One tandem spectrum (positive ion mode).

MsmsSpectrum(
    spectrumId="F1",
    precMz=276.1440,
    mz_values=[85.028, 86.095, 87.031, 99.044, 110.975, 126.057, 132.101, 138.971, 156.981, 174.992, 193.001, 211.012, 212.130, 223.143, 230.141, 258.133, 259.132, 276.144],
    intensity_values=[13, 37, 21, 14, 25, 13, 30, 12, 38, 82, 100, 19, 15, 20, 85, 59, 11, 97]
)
Ion formula C12H22NO6+; adduct and structure open. This scan alone may not settle the call. It comes off at 0.5 min.

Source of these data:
Species: Homo sapiens
Instrument: maXis
This injection: recent antibiotic use: <1 month; material: stool; extract: ethanol extraction
Study: CMI - UVA Fecal Metabolomics 10.11.2018
